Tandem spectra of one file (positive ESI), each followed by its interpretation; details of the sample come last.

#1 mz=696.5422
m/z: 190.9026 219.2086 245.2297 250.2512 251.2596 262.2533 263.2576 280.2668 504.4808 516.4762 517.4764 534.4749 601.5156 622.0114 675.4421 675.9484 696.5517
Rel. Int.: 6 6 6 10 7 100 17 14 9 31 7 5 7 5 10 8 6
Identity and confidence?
A weak lead: HexCer 34:3;O2, C40H73NO8, [M+H]+. This scan alone may not settle the call. RT 10.0 min.
Assigned peaks: m/z 517.4764 C38H61+; m/z 516.4762 C34H62NO2+; m/z 262.2533 C18H32N+

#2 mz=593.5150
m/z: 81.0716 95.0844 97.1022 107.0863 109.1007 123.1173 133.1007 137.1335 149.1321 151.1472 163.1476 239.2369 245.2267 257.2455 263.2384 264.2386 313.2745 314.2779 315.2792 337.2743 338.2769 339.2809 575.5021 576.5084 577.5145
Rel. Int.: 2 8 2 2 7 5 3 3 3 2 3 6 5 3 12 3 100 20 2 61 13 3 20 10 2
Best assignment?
Tentative composition C37H69O5+. RT 10.6 min.
Assigned peaks: m/z 575.5021 C37H67O4+; m/z 337.2743 C21H37O3+; m/z 313.2745 C19H37O3+; m/z 245.2267 C18H29+; m/z 239.2369 C16H31O+; m/z 123.1173 C9H15+; m/z 109.1007 C8H13+

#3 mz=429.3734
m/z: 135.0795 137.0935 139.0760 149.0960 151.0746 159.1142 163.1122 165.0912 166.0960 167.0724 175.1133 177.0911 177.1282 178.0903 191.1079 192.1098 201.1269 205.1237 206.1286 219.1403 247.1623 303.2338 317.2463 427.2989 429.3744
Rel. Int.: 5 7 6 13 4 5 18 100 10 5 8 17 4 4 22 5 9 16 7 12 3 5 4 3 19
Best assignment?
The ion is C29H49O2+. Class: Prenol lipids. This scan alone may not settle the call. RT 10.7 min.
Assigned peaks: m/z 429.3744 C29H49O2+ (precursor); m/z 201.1269 C14H17O+; m/z 177.0911 C11H13O2+; m/z 165.0912 C10H13O2+; m/z 163.1122 C11H15O+; m/z 151.0746 C9H11O2+; m/z 149.0960 C10H13O+; m/z 139.0760 C8H11O2+; m/z 135.0795 C9H11O+
Chance of each structure for C29H48O2 [M+H]+: C=C(C)CCCC(C)CCCC(C)CCCC1(C)CCc2c(C)c(O)c(C)c(C)c2O1, p=30%; C=C(C)C(CCC(C)CCCC(C)C)CCC1(C)CCc2c(C)c(O)c(C)c(C)c2O1, p=3%; none of these, p=67%

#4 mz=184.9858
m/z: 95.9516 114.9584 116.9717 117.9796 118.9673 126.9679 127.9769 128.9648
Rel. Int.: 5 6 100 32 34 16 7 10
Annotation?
Reads as inorganic or metal-containing ion. RT 11.3 min.

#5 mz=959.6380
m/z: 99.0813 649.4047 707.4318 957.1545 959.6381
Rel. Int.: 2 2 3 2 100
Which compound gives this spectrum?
Tentative composition C60H88NaO8+. RT 11.5 min.
Assigned peaks: m/z 959.6381 C60H88NaO8+ (precursor); m/z 707.4318 C46H59O6+; m/z 649.4047 C38H58NaO7+; m/z 99.0813 C6H11O+

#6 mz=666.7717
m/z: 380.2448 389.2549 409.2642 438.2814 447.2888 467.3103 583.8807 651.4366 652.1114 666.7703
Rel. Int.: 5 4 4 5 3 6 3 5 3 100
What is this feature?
Reads as inorganic or metal-containing ion. This scan alone may not settle the call. RT 11.7 min.

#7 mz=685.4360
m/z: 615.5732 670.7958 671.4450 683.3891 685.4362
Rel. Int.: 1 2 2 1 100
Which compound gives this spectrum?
Tentative composition C42H63NaO4P+. This ion alone may not settle the call. RT 11.9 min.

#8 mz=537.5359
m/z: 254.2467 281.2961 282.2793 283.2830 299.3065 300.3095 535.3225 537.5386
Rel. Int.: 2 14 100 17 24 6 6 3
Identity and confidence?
Tentatively N-[2-(hexadecanoylamino)ethyl]hexadecanamide, CCCCCCCCCCCCCCCC(=O)NCCNC(=O)CCCCCCCCCCCCCCC or a related isomer (C34H68N2O2, [M+H]+). Class: Fatty Acyls. RT 12.0 min.
Assigned peaks: m/z 537.5386 C34H69N2O2+ (precursor); m/z 299.3065 C18H39N2O+; m/z 282.2793 C18H36NO+; m/z 281.2961 C18H37N2+
Chance of each structure for C34H68N2O2 [M+H]+: N-[2-(hexadecanoylamino)ethyl]hexadecanamide, CCCCCCCCCCCCCCCC(=O)NCCNC(=O)CCCCCCCCCCCCCCC, p=68%; none of these, p=32%

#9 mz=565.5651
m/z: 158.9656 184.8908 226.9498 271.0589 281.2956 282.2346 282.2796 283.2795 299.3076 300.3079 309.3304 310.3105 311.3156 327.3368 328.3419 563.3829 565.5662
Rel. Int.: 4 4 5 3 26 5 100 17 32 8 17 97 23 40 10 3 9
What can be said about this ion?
[M+H]+ of C36H72N2O2; probably N-[2-(hexadecanoylamino)ethyl]octadecanamide, CCCCCCCCCCCCCCCCCC(=O)NCCNC(=O)CCCCCCCCCCCCCCC or a near isomer. Class: Fatty Acyls. This scan alone may not settle the call. RT 13.1 min.
Assigned peaks: m/z 565.5662 C36H73N2O2+ (precursor); m/z 327.3368 C20H43N2O+; m/z 310.3105 C20H40NO+; m/z 282.2796 C18H36NO+; m/z 281.2956 C18H37N2+
Chance of each structure for C36H72N2O2 [M+H]+: N-[2-(hexadecanoylamino)ethyl]octadecanamide, CCCCCCCCCCCCCCCCCC(=O)NCCNC(=O)CCCCCCCCCCCCCCC, p=72%; none of these, p=28%

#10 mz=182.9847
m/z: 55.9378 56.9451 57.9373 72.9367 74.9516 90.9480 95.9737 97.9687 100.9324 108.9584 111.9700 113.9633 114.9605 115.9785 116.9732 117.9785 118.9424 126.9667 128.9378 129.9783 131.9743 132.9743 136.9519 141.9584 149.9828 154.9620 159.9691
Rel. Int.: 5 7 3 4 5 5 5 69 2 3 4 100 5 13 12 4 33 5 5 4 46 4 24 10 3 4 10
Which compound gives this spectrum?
Reads as inorganic or metal-containing ion. RT 13.4 min.

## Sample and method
Source given for the study: food metagenome
Mass spectrometer: maXis
Study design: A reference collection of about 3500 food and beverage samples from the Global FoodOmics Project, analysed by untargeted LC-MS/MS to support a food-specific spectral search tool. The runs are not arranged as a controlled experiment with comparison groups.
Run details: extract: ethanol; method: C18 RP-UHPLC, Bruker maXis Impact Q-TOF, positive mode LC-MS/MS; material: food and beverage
Dataset: Global Foodomics dataset 3500
